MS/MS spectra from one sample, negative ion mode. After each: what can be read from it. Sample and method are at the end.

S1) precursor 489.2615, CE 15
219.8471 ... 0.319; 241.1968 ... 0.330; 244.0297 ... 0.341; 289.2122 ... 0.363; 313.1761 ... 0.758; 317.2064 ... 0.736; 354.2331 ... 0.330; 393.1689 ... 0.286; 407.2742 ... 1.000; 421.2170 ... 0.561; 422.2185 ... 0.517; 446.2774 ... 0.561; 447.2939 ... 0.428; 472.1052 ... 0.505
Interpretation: Tentative composition C25H42ClO7-. Another ion of the same compound would help confirm this. The spectrum may be mixed. Retention time: 450 s.

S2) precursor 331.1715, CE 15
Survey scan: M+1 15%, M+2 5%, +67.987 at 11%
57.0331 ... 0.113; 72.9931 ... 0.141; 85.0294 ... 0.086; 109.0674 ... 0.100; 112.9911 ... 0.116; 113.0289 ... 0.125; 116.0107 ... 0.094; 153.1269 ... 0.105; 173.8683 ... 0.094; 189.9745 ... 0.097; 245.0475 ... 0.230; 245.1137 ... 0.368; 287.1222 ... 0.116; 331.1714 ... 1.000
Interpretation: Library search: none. Formula: undetermined. Retention time: 424 s.

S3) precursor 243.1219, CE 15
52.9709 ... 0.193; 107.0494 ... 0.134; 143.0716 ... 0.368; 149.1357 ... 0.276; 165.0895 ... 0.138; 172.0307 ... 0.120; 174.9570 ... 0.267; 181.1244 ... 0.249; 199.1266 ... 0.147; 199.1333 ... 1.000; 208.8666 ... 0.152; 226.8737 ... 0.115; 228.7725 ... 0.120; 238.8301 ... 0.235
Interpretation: Ion formula C12H19O5-; adduct and structure open. This scan alone may not settle the call. Estimated probability 0.96. Retention time: 318 s.
Fragment ions: 107.0494 = C7H7O-; 143.0716 = C7H11O3-; 181.1244 = C11H17O2- (loss of CH2O3); 199.1333 = C11H19O3- (loss of CO2)

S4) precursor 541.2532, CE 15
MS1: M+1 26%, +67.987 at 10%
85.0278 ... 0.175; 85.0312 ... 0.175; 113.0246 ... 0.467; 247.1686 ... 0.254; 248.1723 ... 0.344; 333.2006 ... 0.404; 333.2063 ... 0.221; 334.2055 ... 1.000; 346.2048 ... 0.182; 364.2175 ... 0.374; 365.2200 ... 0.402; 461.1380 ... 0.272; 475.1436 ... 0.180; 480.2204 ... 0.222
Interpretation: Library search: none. Formula: undetermined. Mass differences fit C6H8O6 to 365.2200. Retention time: 384 s.

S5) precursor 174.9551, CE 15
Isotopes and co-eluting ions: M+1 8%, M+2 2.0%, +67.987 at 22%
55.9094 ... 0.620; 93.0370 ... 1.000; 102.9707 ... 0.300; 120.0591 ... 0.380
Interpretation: Tentative composition CH5O6P2-. This scan alone may not settle the call. Some main peaks are unassigned, so the spectrum may be mixed. Retention time: 330 s.

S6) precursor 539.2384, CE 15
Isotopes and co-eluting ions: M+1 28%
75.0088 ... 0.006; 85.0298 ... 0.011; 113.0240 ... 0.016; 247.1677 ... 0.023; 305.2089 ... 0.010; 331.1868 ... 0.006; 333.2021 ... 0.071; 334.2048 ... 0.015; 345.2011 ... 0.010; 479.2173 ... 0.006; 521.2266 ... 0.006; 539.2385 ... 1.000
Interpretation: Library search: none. Candidate ion formulas, none certain: C29H35N2O8-, score 0.29. Retention time: 384 s.

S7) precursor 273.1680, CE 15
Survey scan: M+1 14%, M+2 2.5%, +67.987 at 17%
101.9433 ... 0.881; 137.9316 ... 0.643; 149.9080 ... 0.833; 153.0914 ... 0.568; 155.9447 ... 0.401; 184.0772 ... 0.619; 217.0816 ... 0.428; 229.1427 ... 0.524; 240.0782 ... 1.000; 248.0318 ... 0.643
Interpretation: Ion formula C14H25O5-; adduct and structure open. This scan alone may not settle the call. Some main peaks are unassigned, so the spectrum may be mixed. Retention time: 333 s.

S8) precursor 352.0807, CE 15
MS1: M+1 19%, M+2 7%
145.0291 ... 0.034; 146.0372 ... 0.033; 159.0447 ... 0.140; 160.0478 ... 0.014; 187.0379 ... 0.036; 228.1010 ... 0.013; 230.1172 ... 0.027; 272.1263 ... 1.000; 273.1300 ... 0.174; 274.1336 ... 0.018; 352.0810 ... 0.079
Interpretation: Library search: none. Candidate ion formulas, none certain: C11H18N3O8S-, score 0.12. Mass differences fit SO3 to 272.1263. Retention time: 400 s.

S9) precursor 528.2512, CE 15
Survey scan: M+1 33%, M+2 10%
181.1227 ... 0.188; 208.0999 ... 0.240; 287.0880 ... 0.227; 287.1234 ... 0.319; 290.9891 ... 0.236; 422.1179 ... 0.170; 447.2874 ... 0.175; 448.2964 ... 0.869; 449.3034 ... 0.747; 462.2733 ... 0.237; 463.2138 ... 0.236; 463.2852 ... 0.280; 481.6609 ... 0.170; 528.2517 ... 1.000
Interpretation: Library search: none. Formula: undetermined. Mass differences fit SO3 to 448.2964. Retention time: 411 s.

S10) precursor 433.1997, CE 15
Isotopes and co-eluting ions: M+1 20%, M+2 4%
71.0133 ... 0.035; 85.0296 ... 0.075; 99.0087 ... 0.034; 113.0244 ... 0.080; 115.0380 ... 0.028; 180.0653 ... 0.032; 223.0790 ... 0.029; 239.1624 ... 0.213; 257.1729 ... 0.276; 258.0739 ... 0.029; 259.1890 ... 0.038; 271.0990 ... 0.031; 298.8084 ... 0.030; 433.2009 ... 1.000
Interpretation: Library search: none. Formula: undetermined. Retention time: 395 s.

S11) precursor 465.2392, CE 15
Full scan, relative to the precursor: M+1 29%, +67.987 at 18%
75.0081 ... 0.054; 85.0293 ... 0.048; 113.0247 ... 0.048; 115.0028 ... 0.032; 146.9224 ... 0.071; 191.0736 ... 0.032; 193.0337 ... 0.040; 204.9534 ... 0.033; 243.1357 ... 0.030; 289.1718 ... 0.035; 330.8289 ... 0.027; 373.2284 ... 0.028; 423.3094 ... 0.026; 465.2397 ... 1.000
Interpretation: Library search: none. Formula: undetermined. Retention time: 444 s.

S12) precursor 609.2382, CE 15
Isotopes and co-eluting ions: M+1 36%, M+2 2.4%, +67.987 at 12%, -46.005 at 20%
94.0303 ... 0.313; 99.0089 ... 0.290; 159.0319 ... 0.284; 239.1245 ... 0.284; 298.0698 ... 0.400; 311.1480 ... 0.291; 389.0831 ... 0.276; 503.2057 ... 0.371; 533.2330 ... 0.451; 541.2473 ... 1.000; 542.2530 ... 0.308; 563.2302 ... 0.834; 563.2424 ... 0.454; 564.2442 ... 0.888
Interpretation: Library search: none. Formula: undetermined. Mass differences fit CH2O2 to 563.2302. Retention time: 356 s.

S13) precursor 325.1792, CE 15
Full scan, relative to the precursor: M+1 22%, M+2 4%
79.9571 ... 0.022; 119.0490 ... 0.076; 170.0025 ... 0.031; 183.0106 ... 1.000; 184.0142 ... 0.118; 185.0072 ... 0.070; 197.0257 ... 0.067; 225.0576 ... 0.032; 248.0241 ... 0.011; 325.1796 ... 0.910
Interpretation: Probably not a sample metabolite as such: iron adduct ion, FeC12H33N2O4-. Estimated probability 0.54. Retention time: 470 s.

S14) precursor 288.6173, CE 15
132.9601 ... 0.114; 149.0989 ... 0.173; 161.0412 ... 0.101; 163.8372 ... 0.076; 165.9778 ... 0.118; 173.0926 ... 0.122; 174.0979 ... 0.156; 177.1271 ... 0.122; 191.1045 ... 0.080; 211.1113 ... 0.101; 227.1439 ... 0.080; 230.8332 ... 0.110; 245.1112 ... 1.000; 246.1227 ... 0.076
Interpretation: Reads as inorganic or metal-containing ion. This scan alone may not settle the call. Estimated probability 0.78. The spectrum may be mixed. Retention time: 466 s.

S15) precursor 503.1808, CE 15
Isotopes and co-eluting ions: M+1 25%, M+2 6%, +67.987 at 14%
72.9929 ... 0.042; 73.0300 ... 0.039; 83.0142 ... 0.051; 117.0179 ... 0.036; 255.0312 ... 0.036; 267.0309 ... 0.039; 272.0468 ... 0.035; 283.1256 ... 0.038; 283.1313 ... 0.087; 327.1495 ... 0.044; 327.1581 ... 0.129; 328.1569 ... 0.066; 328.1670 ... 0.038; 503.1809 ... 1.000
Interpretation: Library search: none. Formula: undetermined. Mass differences fit C6H8O6 to 327.1495. Retention time: 359 s.

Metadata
MS platform: Waters SYNAPT G2-S
